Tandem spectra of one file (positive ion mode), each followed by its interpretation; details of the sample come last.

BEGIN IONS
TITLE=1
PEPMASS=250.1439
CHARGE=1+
99.0441 1 C5H7O2+
143.0704 1 C7H11O3+
150.0914 1 C9H12NO+
162.0909 1 C10H12NO+ loss of C4H8O2
164.1068 1 C10H14NO+ loss of C4H6O2
190.0836 1
192.1014 1 C11H14NO2+ loss of C3H6O
204.1001 2
204.1376 3 C13H18NO+ loss of CH2O2
205.0975 2
232.0945 5
232.1320 4
233.0910 1
250.1436 100 C14H20NO3+ (precursor)
END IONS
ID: Composition C14H20NO3+; not identified further. Retention 2.3 min.

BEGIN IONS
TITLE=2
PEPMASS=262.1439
110.0601 1 C6H8NO+
127.0754 2 C7H11O2+
145.0761 5
146.0840 3
173.0709 28
189.0658 7
191.0821 4
216.1137 27 C14H16O2+•
217.0609 10
217.0931 1
218.1291 24 C14H18O2+•
244.1091 27 C15H16O3+•
244.1335 4 C15H18NO2+ loss of H2O
262.1442 100 C15H20NO3+ (precursor)
END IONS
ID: Tentative composition C15H20NO3+. Retention 2.2 min.

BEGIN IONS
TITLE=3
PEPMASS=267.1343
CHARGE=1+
87.0443 3 C4H7O2+
164.0946 3 C9H12N2O+•
168.1020 4 C9H14NO2+ loss of C4H5NO2
177.1382 2 C11H17N2+ loss of C2H2O4
207.1135 7 C11H15N2O2+ loss of C2H4O2
221.0928 2 C11H13N2O3+ loss of C2H6O
221.1293 10 C12H17N2O2+ loss of CH2O2
223.1433 2 C12H19N2O2+ loss of CO2
231.1149 4
235.1038 3
249.0879 3
249.1236 13 C13H17N2O3+ loss of H2O
249.1614 2
267.1344 100 C13H19N2O4+ (precursor)
END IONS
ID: Ion C13H19N2O4+, likely [M+H]+ of C13H18N2O4; structure open. Retention 2.5 min.

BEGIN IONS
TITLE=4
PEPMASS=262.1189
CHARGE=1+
127.0752 4 C7H11O2+
145.0760 9 C9H9N2+
146.0837 6
173.0709 60 C10H9N2O+ loss of C3H7NO2
189.0657 17 C10H9N2O2+ loss of C3H7NO
191.0818 11 C10H11N2O2+ loss of C3H5NO
216.1139 60 C12H14N3O+ loss of CH2O2
217.0610 23 C11H9N2O3+ loss of C2H7N
217.0970 4 C12H13N2O2+ loss of CH3NO
218.1292 56 C12H16N3O+ loss of CO2
227.0918 5
244.1093 65
244.1335 11
262.1166 100 C13H16N3O3+ (precursor)
END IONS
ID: Ion C13H16N3O3+, likely [M+H]+ of C13H15N3O3; structure open. Retention 2.2 min.

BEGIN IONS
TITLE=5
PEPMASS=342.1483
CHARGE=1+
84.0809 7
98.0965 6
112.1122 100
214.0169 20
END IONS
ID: Formula candidates: C15H24N3O4S+ 0.66; C23H20NO2+ 0.10. The first would be C15H23N3O4S as [M+H]+. Under C15H24N3O4S+: fragments: 214.0169 C8H8NO4S+, 112.1122 C7H14N+, 98.0965 C6H12N+, 84.0809 C5H10N+. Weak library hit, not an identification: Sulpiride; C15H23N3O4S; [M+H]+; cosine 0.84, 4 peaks. Retention 2.5 min.

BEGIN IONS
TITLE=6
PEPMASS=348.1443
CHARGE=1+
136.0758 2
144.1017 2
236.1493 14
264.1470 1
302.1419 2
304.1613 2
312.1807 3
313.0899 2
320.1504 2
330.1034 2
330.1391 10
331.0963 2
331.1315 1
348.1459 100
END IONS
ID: Tentative composition C18H22NO6+. The call may need more than this one scan. Retention 2.2 min.

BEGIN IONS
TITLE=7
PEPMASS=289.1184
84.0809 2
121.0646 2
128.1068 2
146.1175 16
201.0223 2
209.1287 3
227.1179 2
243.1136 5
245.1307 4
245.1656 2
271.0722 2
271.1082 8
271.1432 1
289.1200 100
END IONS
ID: Losses from the precursor: H2O to 271.1082, CH2O2 to 243.1136. Fragments with one fitting formula: 121.0646 C8H9O+, 84.0809 C5H10N+. No confident formula. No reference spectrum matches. Retention 2.2 min.

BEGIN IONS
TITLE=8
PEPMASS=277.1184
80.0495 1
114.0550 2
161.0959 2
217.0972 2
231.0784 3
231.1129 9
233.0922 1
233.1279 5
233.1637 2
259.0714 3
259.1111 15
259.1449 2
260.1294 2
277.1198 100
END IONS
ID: Composition C14H17N2O4+; not identified further. This scan alone may not settle the call. Retention 2.3 min.

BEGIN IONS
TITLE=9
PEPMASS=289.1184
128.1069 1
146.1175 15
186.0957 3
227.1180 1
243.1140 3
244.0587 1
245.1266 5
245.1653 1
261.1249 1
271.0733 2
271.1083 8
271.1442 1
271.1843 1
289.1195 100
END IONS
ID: Ion C15H17N2O4+, likely [M+H]+ of C15H16N2O4; structure open. Retention 2.3 min.

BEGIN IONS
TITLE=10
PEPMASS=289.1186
84.0808 1 C5H10N+
199.0869 2 C12H11N2O+ loss of C3H6O3
199.1238 1 C13H15N2+ loss of C2H2O4
200.0712 1 C12H10NO2+ loss of C3H7NO2
226.0504 2 C13H8NO3+ loss of C2H9NO
227.1185 2 C14H15N2O+ loss of CH2O3
243.0766 1 C13H11N2O3+ loss of C2H6O
243.1143 2
245.0895 1
245.1270 6
245.1631 1
271.0729 4
271.1081 11 C15H15N2O3+ loss of H2O
289.1198 100 C15H17N2O4+ (precursor)
END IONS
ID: Ion C15H17N2O4+, likely [M+H]+ of C15H16N2O4; structure open. Retention 2.4 min.
Structure candidates for C15H16N2O4 [M+H]+, most likely first: 27% Apaziquone, Cn1c(C=CCO)c(CO)c2c1C(=O)C=C(N1CC1)C2=O; 4% CC1=NC(=Cc2[nH]c(C)c(C(=O)O)c2C)C(C)=C1C(=O)O; 69% none of these

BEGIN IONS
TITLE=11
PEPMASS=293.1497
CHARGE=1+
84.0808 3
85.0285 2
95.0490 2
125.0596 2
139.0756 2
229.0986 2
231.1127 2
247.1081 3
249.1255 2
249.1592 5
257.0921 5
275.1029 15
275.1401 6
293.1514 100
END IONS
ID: Losses from the precursor: H2O to 275.1401, CO2 to 249.1592, C2H6O to 247.1081. Fragments with one fitting formula: 139.0756 C8H11O2+, 125.0596 C7H9O2+, 95.0490 C6H7O+, 85.0285 C4H5O2+, 84.0808 C5H10N+. No confident formula. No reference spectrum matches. Retention 2.2 min.

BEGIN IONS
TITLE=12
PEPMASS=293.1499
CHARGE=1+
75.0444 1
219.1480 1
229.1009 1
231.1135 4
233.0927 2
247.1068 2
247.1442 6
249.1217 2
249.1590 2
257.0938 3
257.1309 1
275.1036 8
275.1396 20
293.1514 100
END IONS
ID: Losses from the precursor: H2O to 275.1396, CO2 to 249.1590, CH2O2 to 247.1442. Fragments with one fitting formula: 75.0444 C3H7O2+. No confident formula. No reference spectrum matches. Retention 2.5 min.

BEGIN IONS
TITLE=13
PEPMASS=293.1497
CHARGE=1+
75.0443 3 C3H7O2+
85.0286 2 C4H5O2+
111.0442 2 C6H7O2+
135.0805 2 C9H11O+
139.0751 2 C8H11O2+
163.0751 2 C10H11O2+
231.1127 3 C13H15N2O2+ loss of C2H6O2
247.1090 3
249.1209 2
249.1588 2 C14H21N2O2+ loss of CO2
257.0916 2
275.1028 10
275.1397 5 C15H19N2O3+ loss of H2O
293.1512 100 C15H21N2O4+ (precursor)
END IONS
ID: Ion C15H21N2O4+, likely [M+H]+ of C15H20N2O4; structure open. Retention 2.3 min.

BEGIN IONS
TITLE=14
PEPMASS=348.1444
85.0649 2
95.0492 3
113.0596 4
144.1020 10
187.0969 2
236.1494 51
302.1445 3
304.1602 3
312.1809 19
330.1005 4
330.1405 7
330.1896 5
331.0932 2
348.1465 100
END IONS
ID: Fragments with one fitting formula: 144.1020 C7H14NO2+, 113.0596 C6H9O2+, 95.0492 C6H7O+. No confident formula. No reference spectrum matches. Retention 2.4 min.

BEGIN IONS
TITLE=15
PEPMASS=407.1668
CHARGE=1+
115.0867 34 C5H11N2O+
116.0704 9 C5H10NO2+
138.0914 17 C8H12NO+
143.0340 24 C6H7O4+
156.1020 100 C8H14NO2+
201.1231 7 C9H17N2O3+
219.1342 36 C9H19N2O4+
225.0871 9 C10H13N2O4+
235.0723 9
267.0978 8
285.1074 12 C12H17N2O6+
303.1187 9 C12H19N2O7+
371.1465 43
389.1326 9
END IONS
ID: Ion C16H27N2O10+, likely [M+H]+ of C16H26N2O10; structure open. Retention 2.2 min.

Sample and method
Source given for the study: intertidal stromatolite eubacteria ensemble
Acquired on: Q Exactive
Setting: stromatolite barrage pool
Extract: methanol (100%)
Material: pool water (dissolved organic matter)
Method: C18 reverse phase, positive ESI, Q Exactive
Site: S3
Data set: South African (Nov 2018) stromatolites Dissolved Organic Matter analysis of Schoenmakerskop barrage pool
